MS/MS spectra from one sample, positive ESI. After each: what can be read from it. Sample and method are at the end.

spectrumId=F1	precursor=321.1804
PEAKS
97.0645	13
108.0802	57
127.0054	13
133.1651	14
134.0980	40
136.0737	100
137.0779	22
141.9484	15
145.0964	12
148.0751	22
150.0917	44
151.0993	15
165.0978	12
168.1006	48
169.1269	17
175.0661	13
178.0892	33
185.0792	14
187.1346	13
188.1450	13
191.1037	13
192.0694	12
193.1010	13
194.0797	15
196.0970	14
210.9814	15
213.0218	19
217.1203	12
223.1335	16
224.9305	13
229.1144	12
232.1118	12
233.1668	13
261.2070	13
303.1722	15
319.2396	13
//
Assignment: Main product ions: 168.1006 C9H14NO2+, 108.0802 C7H10N+. Ion C17H25N2O4+, likely [M+H]+ of C17H24N2O4; structure open. Retention time: 303 s.

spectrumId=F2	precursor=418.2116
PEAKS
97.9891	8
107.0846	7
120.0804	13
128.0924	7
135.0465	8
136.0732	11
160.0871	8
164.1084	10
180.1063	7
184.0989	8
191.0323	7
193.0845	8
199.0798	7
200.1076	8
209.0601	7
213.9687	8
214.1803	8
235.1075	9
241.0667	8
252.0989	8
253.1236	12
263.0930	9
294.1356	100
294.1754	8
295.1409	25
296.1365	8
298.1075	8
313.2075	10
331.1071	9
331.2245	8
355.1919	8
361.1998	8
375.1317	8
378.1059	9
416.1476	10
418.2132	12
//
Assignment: Fragments with one fitting formula: 120.0804 C8H10N+, 107.0846 C8H11+. Retention time: 305 s.

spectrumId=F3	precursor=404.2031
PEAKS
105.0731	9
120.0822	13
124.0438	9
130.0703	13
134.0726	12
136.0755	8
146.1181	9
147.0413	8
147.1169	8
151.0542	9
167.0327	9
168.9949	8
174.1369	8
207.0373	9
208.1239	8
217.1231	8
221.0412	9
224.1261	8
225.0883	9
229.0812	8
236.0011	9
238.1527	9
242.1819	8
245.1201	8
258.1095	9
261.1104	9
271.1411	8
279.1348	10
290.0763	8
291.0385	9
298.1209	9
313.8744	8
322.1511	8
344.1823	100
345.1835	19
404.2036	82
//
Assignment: Neutral losses: C2H4O2 to 344.1823. Peaks explained: 258.1095 C13H17NNaO3+, 225.0883 C13H14NaO2+, 221.0412 C9H10NaO5+, 167.0327 C8H7O4+, 151.0542 C12H7+, 146.1181 C7H16NO2+. Tentative composition C20H31NNaO6+. Retention time: 291 s.

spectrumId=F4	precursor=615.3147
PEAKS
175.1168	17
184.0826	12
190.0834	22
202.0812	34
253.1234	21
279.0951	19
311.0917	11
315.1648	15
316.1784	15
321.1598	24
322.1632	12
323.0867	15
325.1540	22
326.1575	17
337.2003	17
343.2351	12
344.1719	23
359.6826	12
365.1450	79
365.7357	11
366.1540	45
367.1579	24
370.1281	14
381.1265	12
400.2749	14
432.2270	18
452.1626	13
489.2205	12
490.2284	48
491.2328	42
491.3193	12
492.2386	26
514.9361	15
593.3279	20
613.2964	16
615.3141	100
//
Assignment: Ion C33H44N4NaO6+, likely [M+Na]+ of C33H44N4O6; structure open. Another ion of the same compound would help confirm this. Retention time: 323 s.

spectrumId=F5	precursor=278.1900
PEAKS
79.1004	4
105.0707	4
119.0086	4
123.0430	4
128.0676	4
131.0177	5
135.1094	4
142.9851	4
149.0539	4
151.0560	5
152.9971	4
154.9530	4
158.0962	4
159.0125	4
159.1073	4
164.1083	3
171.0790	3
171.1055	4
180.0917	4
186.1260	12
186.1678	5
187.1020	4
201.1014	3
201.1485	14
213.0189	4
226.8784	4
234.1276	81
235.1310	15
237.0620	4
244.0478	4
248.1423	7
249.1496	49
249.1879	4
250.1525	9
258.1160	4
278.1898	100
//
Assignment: Ion formula C20H24N+; adduct and structure open. This scan alone may not settle the call. Retention time: 332 s.

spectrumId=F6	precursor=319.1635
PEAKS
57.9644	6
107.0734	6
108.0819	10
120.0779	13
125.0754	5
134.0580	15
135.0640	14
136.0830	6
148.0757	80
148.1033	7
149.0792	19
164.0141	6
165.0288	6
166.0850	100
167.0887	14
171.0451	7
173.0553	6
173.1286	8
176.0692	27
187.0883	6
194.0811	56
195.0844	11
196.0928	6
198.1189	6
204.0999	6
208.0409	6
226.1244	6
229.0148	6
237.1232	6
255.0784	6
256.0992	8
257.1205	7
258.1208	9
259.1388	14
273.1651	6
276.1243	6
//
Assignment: Ion C17H23N2O4+, likely [M+H]+ of C17H22N2O4; structure open. Retention time: 288 s.

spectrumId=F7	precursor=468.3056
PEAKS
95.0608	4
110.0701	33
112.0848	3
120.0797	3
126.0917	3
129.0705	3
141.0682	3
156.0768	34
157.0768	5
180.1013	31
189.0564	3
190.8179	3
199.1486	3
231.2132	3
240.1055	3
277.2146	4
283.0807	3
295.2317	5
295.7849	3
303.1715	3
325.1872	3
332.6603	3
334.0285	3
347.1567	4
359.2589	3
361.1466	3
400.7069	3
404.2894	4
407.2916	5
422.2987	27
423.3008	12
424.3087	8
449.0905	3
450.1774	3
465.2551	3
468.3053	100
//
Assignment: Neutral losses: CH2O2 to 422.2987, CH2O2 + H2O to 404.2894. Ion C24H42N3O6+, likely [M+H]+ of C24H41N3O6; structure open. Retention time: 315 s.

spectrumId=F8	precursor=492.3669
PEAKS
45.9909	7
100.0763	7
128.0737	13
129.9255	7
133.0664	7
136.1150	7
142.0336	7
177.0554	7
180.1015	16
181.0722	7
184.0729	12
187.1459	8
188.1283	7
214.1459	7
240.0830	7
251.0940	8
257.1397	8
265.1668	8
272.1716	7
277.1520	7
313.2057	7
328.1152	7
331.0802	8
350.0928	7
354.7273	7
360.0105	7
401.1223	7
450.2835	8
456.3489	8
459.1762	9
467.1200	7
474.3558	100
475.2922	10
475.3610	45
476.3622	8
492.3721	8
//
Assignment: Neutral losses: H2O to 474.3558. Fragment formulas: 474.3558 C29H48NO4+, 456.3489 C29H46NO3+, 188.1283 C9H18NO3+, 180.1015 C10H14NO2+, 100.0763 C5H10NO+. Tentative composition C29H50NO5+. Retention time: 311 s.

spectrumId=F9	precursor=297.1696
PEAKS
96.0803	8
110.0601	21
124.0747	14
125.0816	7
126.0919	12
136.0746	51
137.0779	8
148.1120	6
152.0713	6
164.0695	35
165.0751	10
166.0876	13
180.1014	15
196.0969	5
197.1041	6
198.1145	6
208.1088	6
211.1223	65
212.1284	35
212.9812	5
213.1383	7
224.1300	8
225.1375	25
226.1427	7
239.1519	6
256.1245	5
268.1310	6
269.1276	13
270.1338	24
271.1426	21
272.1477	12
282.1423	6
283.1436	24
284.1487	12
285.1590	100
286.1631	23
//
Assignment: Fragments with one fitting formula: 126.0919 C7H12NO+, 110.0601 C6H8NO+, 96.0803 C6H10N+. Retention time: 323 s.

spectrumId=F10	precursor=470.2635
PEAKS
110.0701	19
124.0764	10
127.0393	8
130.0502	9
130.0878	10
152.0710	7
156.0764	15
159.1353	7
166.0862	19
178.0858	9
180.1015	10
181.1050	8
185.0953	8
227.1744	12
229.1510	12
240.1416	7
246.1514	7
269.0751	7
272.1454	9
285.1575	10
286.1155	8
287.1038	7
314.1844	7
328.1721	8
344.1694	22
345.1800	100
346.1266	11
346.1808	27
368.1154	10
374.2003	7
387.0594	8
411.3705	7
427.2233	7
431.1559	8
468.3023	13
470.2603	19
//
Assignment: Fragments with one fitting formula: 152.0710 C8H10NO2+, 130.0502 C5H8NO3+, 127.0393 C6H7O3+. Retention time: 302 s.

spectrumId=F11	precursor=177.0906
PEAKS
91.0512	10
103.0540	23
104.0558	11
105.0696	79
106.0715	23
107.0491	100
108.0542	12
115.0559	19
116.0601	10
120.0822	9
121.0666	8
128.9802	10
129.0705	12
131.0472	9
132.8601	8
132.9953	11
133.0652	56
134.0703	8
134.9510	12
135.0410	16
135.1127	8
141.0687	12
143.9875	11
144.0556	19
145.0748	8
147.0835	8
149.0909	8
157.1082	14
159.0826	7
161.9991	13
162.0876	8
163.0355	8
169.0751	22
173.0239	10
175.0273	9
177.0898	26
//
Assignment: Neutral losses: 2 H2O to 141.0687. Ion formula C11H13O2+; adduct and structure open. This scan alone may not settle the call. Retention time: 297 s.
Chance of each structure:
- 5-(4-hydroxyphenyl) valeric acid, O=C(O)CCCCc1ccc(O)cc1 as [M+H-H2O]+ (0.04)
- 5-(3-hydroxyphenyl)pentanoic Acid, O=C(O)CCCCc1cccc(O)c1 as [M+H-H2O]+ (0.03)
- 2-hydroxy-6,7,8,9-tetrahydrobenzo[7]annulen-5-one, O=C1CCCCc2cc(O)ccc21 as [M+H]+ (0.03)
- something else (0.90)

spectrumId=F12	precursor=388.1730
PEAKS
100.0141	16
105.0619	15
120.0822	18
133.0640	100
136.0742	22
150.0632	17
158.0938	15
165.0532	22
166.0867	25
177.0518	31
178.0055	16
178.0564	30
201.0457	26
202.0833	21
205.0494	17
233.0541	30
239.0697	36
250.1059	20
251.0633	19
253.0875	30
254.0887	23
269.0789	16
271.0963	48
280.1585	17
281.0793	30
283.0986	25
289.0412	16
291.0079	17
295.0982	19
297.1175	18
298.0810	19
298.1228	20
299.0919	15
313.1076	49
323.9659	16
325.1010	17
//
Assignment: Tentative composition C21H26NO6+. This scan alone may not settle the call. Retention time: 296 s.

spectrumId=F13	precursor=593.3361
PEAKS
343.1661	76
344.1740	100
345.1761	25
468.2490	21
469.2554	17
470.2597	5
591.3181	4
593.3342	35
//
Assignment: Ion C33H45N4O6+, likely [M+H]+ of C33H44N4O6; structure open. Retention time: 322 s.
Chance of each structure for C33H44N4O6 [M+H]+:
- CCC1=C(C)C(=O)NC1CC1=NC(=Cc2[nH]c(CC3NC(=O)C(CC)C3C)c(C)c2CCC(=O)O)C(CCC(=O)O)=C1C (in silico) (0.12)
- CCC=C(C)C(Cc1[nH]c(C=C2N=C(CC3NC(=O)C(C)=C3CC)C(C)=C2CCC(=O)O)c(CCC(=O)O)c1C)NC=O (0.04)
- something else (0.84)

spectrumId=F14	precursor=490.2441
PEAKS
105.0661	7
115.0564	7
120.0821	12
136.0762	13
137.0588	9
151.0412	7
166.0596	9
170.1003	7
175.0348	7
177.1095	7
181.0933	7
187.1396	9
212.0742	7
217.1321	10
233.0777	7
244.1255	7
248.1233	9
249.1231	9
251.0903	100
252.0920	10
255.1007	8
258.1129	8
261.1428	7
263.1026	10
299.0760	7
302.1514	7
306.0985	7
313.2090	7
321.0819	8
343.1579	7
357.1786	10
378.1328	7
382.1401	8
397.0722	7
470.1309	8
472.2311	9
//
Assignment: Assigned ions: 357.1786 C20H25N2O4+, 251.0903 C14H11N4O+, 136.0762 C8H10NO+. Tentative composition C27H32N5O4+. Retention time: 284 s.

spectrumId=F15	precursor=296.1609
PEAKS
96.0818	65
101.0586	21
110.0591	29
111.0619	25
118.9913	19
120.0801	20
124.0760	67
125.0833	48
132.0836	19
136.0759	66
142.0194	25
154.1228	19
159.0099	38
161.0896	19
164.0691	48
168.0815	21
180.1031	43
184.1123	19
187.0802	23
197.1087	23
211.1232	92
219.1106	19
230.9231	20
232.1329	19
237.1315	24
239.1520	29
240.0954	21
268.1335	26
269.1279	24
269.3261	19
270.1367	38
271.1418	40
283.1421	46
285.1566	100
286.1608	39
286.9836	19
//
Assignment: Fragments with one fitting formula: 136.0759 C8H10NO+, 124.0760 C7H10NO+, 120.0801 C8H10N+. Possible markers: 136.0759 (tyrosine immonium), 120.0801 (phenylalanine immonium). Retention time: 318 s.

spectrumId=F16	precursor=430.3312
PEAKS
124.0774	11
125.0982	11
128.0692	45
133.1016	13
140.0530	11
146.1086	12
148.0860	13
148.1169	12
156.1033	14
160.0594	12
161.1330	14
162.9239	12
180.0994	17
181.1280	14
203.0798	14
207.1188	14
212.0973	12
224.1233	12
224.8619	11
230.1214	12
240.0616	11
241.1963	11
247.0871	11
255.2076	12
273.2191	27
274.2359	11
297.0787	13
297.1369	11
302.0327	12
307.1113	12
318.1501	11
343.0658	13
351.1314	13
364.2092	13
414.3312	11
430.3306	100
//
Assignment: Ion formula C27H44NO3+; adduct and structure open. Some main peaks are unassigned, so the spectrum may be mixed. Retention time: 329 s.

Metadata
The study covers: Homo sapiens, Rattus norvegicus
Instrument: maXis
Preparation in this study: Stool extracts, C18 reversed-phase UHPLC, Bruker maXis Impact QTOF, positive polarity LC-MS/MS.
Material: stool
Method: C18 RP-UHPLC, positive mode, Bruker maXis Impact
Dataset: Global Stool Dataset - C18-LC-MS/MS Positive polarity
Keywords: Stool
